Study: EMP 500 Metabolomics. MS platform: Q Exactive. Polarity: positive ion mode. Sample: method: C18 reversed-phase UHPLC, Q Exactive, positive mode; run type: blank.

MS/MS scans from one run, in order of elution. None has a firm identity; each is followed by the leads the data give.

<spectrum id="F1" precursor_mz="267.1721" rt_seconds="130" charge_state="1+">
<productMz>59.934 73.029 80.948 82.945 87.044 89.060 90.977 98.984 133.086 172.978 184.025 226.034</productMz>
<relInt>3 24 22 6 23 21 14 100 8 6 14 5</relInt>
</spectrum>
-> [M+H]+ of C12H27O4P; a weak lead is Tributyl phosphate, CCCCOP(=O)(OCCCC)OCCCC or something close to it.

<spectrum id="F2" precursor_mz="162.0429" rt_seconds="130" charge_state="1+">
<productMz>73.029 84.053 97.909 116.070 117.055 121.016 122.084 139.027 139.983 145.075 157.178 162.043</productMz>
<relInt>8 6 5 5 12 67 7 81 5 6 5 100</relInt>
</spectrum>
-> Formula: undetermined. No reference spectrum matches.

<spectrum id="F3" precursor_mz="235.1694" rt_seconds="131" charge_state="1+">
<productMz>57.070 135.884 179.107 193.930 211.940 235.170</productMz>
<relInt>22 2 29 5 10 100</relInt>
<assignment>"C4H9+ (C11H14O2 lost)" "" "C11H15O2+ (C4H8 lost)" "" "" "precursor"</assignment>
</spectrum>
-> Ion C15H23O2+, likely [M+H]+ of C15H22O2; structure open. (p = 0.89).
Structure candidates for C15H22O2 [M+H]+, most likely first: 0.37 3,5-Ditert-butyl-4-hydroxybenzaldehyde, CC(C)(C)c1cc(C=O)cc(C(C)(C)C)c1O; 0.09 3,5-Di-tert-butylsalicylaldehyde, CC(C)(C)c1cc(C=O)c(O)c(C(C)(C)C)c1; 0.07 1-(4-butoxyphenyl)pentan-1-one, CCCCOc1ccc(C(=O)CCCC)cc1; 0.47 other

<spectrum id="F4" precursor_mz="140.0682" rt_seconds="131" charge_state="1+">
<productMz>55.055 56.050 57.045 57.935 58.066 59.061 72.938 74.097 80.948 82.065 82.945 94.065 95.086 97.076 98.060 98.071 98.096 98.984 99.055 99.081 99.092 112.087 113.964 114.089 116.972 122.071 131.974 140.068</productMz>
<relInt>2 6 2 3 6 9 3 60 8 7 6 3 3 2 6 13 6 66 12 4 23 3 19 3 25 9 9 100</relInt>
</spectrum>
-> Low-mass fragments fit 99.055 C4H7N2O+, 58.066 C3H8N+, 56.050 C3H6N+. Formula: undetermined. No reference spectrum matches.

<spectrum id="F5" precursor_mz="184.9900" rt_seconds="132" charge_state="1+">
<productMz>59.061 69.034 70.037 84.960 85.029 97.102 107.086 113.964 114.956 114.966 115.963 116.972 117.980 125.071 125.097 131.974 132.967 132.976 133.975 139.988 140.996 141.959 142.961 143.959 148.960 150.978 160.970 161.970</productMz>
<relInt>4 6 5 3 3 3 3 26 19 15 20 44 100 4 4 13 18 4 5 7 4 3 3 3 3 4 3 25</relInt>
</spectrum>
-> Likely inorganic or metal-containing ion. (p = 0.80)

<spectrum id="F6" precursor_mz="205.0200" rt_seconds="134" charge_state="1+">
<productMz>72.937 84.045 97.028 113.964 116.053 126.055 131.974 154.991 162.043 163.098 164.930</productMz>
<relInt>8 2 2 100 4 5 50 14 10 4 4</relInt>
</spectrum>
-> Likely inorganic or metal-containing ion. (p = 0.80)

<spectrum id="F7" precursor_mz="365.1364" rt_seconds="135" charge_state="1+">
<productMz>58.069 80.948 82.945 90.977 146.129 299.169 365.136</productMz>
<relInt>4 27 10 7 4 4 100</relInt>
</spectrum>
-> Composition C20H22NaO5+; not identified further. This ion alone may not settle the call.

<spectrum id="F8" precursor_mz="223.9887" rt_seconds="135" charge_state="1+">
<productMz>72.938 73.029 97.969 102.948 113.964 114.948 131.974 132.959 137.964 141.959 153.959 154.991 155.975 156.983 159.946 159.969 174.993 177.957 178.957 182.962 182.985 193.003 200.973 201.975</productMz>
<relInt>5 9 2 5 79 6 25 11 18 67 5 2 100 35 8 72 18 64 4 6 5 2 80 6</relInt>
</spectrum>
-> Likely inorganic or metal-containing ion. (p = 0.80)

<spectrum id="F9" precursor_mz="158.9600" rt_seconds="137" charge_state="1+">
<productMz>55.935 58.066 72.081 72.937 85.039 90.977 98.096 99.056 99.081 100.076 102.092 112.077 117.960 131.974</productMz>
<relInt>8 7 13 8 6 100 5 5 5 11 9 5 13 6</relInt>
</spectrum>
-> Formula: undetermined. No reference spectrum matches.

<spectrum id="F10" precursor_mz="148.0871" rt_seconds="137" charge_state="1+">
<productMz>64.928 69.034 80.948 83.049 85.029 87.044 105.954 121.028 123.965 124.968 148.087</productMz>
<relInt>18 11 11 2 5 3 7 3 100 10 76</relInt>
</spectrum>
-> Ion formula probably C8H10N3+. The call may need more than this one scan. Some main peaks are unassigned, so the spectrum may be mixed.

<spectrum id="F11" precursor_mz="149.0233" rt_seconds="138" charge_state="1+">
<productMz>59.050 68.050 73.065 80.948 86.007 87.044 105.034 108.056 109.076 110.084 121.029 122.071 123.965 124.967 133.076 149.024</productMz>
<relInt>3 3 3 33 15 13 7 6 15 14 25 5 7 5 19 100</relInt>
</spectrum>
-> Composition C8H5O3+; not identified further. A better scan would help confirm this.

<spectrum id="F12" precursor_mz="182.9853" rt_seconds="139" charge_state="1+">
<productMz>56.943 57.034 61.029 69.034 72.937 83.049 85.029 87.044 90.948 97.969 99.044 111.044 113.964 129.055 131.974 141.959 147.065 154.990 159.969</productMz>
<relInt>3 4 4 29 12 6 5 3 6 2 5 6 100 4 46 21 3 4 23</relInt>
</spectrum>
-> Likely inorganic or metal-containing ion. (p = 0.80)

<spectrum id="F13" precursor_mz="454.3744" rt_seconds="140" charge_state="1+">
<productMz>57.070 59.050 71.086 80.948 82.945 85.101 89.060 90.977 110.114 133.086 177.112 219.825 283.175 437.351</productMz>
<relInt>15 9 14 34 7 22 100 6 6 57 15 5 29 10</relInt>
<assignment>"C4H9+" "C3H7O+" "C5H11+" "" "" "C6H13+" "C4H9O2+" "" "" "C6H13O3+" "C8H17O4+" "" "C12H27O7+ (C11H25N lost)" ""</assignment>
</spectrum>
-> [M+NH4]+ of C23H48O7; a weak lead is CCCCCCCCCCCOCCOCCOCCOCCOCCOCCO or something close to it. Likely class: Organooxygen compounds. (p = 0.53).
Structure candidates for C23H48O7 [M+NH4]+, most likely first: 0.39 CCCCCCCCCCCOCCOCCOCCOCCOCCOCCO; 0.61 other

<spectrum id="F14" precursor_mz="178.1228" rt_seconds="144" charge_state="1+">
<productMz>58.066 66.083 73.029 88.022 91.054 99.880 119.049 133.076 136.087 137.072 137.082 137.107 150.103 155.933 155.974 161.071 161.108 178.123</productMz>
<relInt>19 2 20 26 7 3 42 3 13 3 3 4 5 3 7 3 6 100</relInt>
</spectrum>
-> Composition C11H16NO+; not identified further.

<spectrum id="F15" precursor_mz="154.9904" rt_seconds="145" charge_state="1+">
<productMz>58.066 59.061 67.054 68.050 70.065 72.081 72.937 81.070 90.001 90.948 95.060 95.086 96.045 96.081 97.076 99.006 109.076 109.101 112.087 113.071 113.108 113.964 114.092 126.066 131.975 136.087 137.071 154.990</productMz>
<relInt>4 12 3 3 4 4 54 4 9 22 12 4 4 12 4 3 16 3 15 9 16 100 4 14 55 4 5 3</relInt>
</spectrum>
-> Probably not a sample metabolite as such: iron adduct ion, FeC4H7N2O+. (p = 0.94)
